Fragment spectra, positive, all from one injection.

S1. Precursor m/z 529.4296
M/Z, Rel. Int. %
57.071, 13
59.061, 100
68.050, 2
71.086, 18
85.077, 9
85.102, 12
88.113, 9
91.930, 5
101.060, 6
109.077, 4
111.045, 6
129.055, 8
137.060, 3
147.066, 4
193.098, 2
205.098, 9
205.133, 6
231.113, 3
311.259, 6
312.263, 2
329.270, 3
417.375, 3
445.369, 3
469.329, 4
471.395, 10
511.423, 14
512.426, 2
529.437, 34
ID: Precursor loses H2O to 511.423. By mass alone: 88.113 C5H14N+, 85.102 C6H13+, 85.077 C4H9N2+, 71.086 C5H11+, 59.061 C2H7N2+, 57.071 C4H9+. It comes off at 8.6 min.

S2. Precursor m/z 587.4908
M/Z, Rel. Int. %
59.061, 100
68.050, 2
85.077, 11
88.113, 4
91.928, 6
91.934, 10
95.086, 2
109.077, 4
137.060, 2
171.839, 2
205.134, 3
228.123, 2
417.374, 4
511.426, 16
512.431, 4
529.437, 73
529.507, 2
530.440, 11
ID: By mass alone: 85.077 C4H9N2+, 59.061 C2H7N2+. It comes off at 8.6 min.

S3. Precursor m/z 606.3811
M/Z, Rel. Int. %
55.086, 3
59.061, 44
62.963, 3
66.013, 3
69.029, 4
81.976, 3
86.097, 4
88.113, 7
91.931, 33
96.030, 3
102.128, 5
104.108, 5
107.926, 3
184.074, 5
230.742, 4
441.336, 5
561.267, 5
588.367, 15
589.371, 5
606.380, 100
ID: By mass alone: 104.108 C5H14NO+, 102.128 C6H16N+, 88.113 C5H14N+, 86.097 C5H12N+, 59.061 C2H7N2+. It comes off at 8.6 min.

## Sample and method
Organism: Homo sapiens
Acquired on: Q-Exactive
Preparation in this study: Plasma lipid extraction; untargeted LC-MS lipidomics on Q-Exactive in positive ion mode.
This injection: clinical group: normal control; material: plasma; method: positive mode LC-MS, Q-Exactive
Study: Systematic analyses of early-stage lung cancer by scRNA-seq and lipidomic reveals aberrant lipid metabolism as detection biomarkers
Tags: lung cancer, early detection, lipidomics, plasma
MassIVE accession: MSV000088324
